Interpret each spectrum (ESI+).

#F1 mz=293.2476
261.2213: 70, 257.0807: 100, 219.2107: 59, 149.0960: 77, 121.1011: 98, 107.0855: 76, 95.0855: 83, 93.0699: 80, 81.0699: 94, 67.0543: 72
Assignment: The ion is C19H33O2+. Likely class: Fatty Acyls. (p = 1.00). tR 388 s.
Fragment ions: 67.0543 C5H7+; 81.0699 C6H9+; 93.0699 C7H9+; 95.0855 C7H11+; 107.0855 C8H11+; 121.1011 C9H13+; 149.0960 C10H13O+; 219.2107 C16H27+; 261.2213 C18H29O+

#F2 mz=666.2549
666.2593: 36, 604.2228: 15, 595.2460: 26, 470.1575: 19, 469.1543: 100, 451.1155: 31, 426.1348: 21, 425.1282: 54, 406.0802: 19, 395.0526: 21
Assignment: Unknown. tR 379 s.

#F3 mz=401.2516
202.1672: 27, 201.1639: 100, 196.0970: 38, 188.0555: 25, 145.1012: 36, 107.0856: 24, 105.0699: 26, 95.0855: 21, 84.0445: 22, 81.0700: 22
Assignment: The ion is C24H34NO4+. The selected precursor is its M+1 isotope peak. (p = 0.92). tR 395 s.

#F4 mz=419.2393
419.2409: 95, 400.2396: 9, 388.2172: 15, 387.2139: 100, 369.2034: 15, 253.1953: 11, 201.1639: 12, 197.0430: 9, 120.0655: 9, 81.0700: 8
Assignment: C22H36NaO6+; most likely C22H36O6 as [M+Na]+. No structure assigned. A better scan would help confirm this. (p = 0.83). tR 374 s.
Fragment ions: 81.0700 C6H9+; 197.0430 C7H10NaO5+; 201.1639 C15H21+; 253.1953 C19H25+; 387.2139 C21H32NaO5+; 419.2409 C22H36NaO6+ (precursor)

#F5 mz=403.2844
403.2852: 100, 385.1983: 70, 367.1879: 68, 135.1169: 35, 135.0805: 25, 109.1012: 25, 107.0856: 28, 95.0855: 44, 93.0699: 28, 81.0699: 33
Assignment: The ion is C25H39O4+. (p = 1.00). tR 374 s.
Fragment ions: 81.0699 C6H9+; 93.0699 C7H9+; 95.0855 C7H11+; 107.0856 C8H11+; 109.1012 C8H13+; 135.0805 C9H11O+; 135.1169 C10H15+; 403.2852 C25H39O4+ (precursor)

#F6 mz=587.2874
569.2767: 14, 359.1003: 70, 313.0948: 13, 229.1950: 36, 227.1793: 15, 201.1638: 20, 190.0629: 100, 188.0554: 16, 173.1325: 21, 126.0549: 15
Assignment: Tentative composition C33H39N4O6+. The call may need more than this one scan. (p = 0.63). tR 387 s.
Fragment ions: 126.0549 C6H8NO2+; 173.1325 C13H17+; 188.0554 C7H10NO5+; 190.0629 C11H10O3+•; 201.1638 C15H21+; 227.1793 C17H23+; 229.1950 C17H25+; 313.0948 C17H15NO5+•; 569.2767 C33H37N4O5+

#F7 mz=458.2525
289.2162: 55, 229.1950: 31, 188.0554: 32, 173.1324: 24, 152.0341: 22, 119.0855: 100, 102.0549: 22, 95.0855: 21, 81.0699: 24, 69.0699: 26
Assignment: Tentative composition C26H36NO6+. A better scan would help confirm this. (p = 0.85). tR 382 s.
Fragment ions: 69.0699 C5H9+; 81.0699 C6H9+; 95.0855 C7H11+; 102.0549 C4H8NO2+; 119.0855 C9H11+; 152.0341 C7H6NO3+; 173.1324 C13H17+; 188.0554 C7H10NO5+; 229.1950 C17H25+; 289.2162 C19H29O2+

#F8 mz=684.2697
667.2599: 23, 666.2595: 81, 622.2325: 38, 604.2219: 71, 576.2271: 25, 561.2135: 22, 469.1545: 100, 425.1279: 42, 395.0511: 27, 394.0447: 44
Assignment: Losses from the precursor: H2O to 666.2595. Formula candidates: C41H38N3O7+ (score 0.16, explains 91%). tR 383 s.

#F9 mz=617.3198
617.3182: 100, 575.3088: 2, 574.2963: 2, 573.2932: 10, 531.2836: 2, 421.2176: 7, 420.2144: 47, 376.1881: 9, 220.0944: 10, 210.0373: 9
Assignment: Formula candidates: C29H50N2O10P+ (score 0.22, explains 87%). tR 375 s.

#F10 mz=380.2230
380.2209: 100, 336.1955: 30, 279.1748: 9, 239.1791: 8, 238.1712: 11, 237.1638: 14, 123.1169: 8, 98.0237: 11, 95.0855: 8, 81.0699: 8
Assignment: Tentative composition C24H30NO3+. A better scan would help confirm this. (p = 0.86). tR 387 s.
Fragment ions: 81.0699 C6H9+; 95.0855 C7H11+; 98.0237 C4H4NO2+; 123.1169 C9H15+; 237.1638 C18H21+; 238.1712 C18H22+•; 239.1791 C18H23+; 279.1748 C20H23O+; 336.1955 C22H26NO2+; 380.2209 C24H30NO3+ (precursor)

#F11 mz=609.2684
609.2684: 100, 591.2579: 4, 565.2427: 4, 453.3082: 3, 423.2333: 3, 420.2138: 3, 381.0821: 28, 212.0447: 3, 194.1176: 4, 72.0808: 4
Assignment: Losses from the precursor: H2O to 591.2579. Small ions: 72.0808 C4H10N+. tR 385 s.

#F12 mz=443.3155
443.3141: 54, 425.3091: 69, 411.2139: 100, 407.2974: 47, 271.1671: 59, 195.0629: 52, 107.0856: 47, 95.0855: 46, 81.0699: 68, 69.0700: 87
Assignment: Tentative composition C28H43O4+. (p = 0.61). tR 401 s.
Fragment ions: 69.0700 C5H9+; 81.0699 C6H9+; 95.0855 C7H11+; 107.0856 C8H11+; 443.3141 C28H43O4+ (precursor)

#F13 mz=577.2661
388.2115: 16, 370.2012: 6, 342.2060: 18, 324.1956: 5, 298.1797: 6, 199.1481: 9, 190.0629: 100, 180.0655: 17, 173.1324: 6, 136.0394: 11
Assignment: Tentative composition C31H37N4O7+. (p = 0.59). tR 390 s.
Fragment ions: 136.0394 C7H6NO2+; 173.1324 C13H17+; 180.0655 C9H10NO3+; 190.0629 C11H10O3+•; 199.1481 C15H19+; 298.1797 C19H24NO2+; 324.1956 C21H26NO2+; 342.2060 C21H28NO3+; 370.2012 C22H28NO4+; 388.2115 C22H30NO5+

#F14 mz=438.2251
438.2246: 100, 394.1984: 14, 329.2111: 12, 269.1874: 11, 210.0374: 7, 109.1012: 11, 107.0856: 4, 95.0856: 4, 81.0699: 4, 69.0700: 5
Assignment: Tentative composition C24H33NNaO5+. (p = 0.57). tR 392 s.
Fragment ions: 69.0700 C5H9+; 81.0699 C6H9+; 95.0856 C7H11+; 107.0856 C8H11+; 109.1012 C8H13+; 210.0374 C7H9NNaO5+; 269.1874 C17H26NaO+; 329.2111 C21H29O3+; 394.1984 C22H29NNaO4+; 438.2246 C24H33NNaO5+ (precursor)

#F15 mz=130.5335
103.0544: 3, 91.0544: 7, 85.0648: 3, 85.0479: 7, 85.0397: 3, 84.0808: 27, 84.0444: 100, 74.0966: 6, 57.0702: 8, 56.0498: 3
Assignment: Unassigned. tR 377 s.

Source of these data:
Organism or sample type: Alternaria
Instrument: Q Exactive
Study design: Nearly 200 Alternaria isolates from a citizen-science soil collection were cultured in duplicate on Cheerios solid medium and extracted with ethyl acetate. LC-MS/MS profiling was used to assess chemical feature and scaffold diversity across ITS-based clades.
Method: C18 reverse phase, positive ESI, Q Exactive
Material: fungal culture extract
Extract: ethyl acetate
Time: 3 weeks
Study: Chemical and Genetic Fungal Diversity
Keywords: LCMS, ALTERNARIA
Repository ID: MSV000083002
